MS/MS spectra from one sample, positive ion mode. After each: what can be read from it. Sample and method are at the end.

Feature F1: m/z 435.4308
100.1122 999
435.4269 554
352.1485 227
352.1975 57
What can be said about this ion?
Best ion formula, uncertain: C28H55N2O+. A better scan would help confirm this. Estimated probability 0.72. Eluted at 3.9 min.
Peaks:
- 100.1122 C6H14N+
- 435.4269 C28H55N2O+ (precursor)

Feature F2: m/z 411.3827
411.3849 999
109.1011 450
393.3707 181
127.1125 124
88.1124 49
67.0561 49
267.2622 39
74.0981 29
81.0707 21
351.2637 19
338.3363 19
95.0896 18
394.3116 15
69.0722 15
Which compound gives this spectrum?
Best ion formula, uncertain: C26H51O3+. A better scan would help confirm this. Estimated probability 0.78. Eluted at 4.6 min.
Peaks:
- 81.0707 C6H9+
- 109.1011 C8H13+
- 127.1125 C8H15O+
- 393.3707 C26H49O2+
- 411.3849 C26H51O3+ (precursor)

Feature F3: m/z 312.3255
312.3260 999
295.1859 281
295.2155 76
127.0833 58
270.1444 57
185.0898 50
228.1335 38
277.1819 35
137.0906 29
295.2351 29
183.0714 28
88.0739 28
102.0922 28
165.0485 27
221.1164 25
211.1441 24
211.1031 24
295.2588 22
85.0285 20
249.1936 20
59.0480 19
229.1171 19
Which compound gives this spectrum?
Best ion formula, uncertain: C20H42NO+. This spectrum alone may not be enough to confirm it. Eluted at 4.5 min.

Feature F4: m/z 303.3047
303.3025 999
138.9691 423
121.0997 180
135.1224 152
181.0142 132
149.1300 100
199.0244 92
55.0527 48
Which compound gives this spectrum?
Best ion formula, uncertain: C22H39+. Possibly formed in the source. Eluted at 4.5 min.

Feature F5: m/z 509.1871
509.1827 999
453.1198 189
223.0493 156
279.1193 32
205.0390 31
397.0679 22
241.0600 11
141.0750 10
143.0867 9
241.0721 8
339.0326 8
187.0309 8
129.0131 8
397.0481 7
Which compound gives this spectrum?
Likely metal adduct ion. Estimated probability 0.66. Eluted at 4.8 min.

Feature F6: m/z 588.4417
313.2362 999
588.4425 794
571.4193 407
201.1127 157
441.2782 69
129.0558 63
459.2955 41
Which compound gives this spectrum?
Best ion formula, uncertain: C32H62NO8+. Estimated probability 0.53. Eluted at 4.4 min.
Peaks:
- 201.1127 C10H17O4+
- 313.2362 C18H33O4+
- 459.2955 C24H43O8+
- 571.4193 C32H59O8+
- 588.4425 C32H62NO8+ (precursor)

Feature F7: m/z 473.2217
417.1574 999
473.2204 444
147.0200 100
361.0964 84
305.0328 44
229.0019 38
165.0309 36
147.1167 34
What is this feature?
Candidate ion formulas, none certain: C23H39O6P2+ (score 0.35, explains 93%). Neutral losses: C4H8 to 417.1574. Eluted at 4.7 min.

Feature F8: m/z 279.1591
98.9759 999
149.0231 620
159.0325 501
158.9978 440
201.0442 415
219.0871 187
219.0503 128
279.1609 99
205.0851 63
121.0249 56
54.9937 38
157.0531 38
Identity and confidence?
Probably not a sample metabolite as such: calcium adduct ion, CaC10H27N2O4+. Estimated probability 0.73. Eluted at 3.9 min.

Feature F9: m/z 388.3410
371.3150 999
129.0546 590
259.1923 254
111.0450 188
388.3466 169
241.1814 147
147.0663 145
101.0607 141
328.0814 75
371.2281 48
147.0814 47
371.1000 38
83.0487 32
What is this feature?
Best ion formula, uncertain: C22H46NO4+. Another ion of the same compound would help confirm this. Estimated probability 0.76. Eluted at 4.3 min.
Peaks:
- 129.0546 C6H9O3+
- 371.3150 C22H43O4+

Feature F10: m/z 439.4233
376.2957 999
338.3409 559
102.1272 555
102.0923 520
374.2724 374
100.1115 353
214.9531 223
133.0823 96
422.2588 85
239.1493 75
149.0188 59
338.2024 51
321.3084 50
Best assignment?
Low-mass fragments fit 102.1272 C6H16N+, 100.1115 C6H14N+. Eluted at 4.6 min.

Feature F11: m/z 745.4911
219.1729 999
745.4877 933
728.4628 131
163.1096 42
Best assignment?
[M+NH4]+ of C44H61N3O6; best candidate, uncertain: CC(C)(C)c1cc(Cn2c(=O)n(Cc3cc(C(C)(C)C)c(O)c(C(C)(C)C)c3)c(=O)n(Cc3cc(C(C)(C)C)c(O)c(C(C)(C)C)c3)c2=O)ccc1O. Class: Benzene and substituted derivatives. Estimated probability 0.67. Eluted at 4.3 min.
Candidates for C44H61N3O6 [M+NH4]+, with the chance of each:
- CC(C)(C)c1cc(Cn2c(=O)n(Cc3cc(C(C)(C)C)c(O)c(C(C)(C)C)c3)c(=O)n(Cc3cc(C(C)(C)C)c(O)c(C(C)(C)C)c3)c2=O)ccc1O (67%)
- something else (33%)
Peaks:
- 728.4628 C44H62N3O6+
- 745.4877 C44H65N4O6+ (precursor)

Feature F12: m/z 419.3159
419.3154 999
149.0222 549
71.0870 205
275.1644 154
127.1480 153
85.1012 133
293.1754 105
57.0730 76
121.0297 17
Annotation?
Likely Diisononyl phthalate, CC(C)CCCCCCOC(=O)c1ccccc1C(=O)OCCCCCCC(C)C or a close isomer (C26H42O4, [M+H]+). Class: Benzene and substituted derivatives. Estimated probability 0.88. Eluted at 4.8 min.
Candidates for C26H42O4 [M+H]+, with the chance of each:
- Diisononyl phthalate, CC(C)CCCCCCOC(=O)c1ccccc1C(=O)OCCCCCCC(C)C (44%)
- Bis(3,5,5-trimethylhexyl) phthalate, CC(CCOC(=O)c1ccccc1C(=O)OCCC(C)CC(C)(C)C)CC(C)(C)C (8%)
- something else (48%)
Peaks:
- 85.1012 C6H13+
- 127.1480 C9H19+
- 149.0222 C8H5O3+
- 275.1644 C17H23O3+
- 293.1754 C17H25O4+
- 419.3154 C26H43O4+ (precursor)

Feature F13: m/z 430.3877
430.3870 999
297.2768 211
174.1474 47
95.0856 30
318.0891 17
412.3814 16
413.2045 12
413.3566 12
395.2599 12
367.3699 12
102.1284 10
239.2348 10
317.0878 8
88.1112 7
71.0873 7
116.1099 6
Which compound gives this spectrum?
Best ion formula, uncertain: C25H52NO4+. A better scan would help confirm this. Estimated probability 0.79. Eluted at 4.0 min.
Peaks:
- 95.0856 C7H11+
- 102.1284 C6H16N+
- 297.2768 C19H37O2+
- 430.3870 C25H52NO4+ (precursor)

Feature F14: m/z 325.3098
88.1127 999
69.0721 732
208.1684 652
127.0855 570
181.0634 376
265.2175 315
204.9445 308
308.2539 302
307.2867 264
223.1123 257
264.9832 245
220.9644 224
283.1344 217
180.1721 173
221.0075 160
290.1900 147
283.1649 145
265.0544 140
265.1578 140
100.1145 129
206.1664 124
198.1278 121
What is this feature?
Best ion formula, uncertain: C21H41O2+. A better scan would help confirm this. Eluted at 4.3 min.

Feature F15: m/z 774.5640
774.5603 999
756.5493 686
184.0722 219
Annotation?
Probably PC 34:2;O, C42H80NO9P, as [M+H]+. Estimated probability 0.75. Eluted at 4.3 min.
Peaks:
- 184.0722 C5H15NO4P+
- 756.5493 C42H79NO8P+
- 774.5603 C42H81NO9P+ (precursor)

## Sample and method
Sample origin: Homo sapiens
Study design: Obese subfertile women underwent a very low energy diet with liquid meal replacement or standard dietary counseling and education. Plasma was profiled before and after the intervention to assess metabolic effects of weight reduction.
Sample: material: plasma
Data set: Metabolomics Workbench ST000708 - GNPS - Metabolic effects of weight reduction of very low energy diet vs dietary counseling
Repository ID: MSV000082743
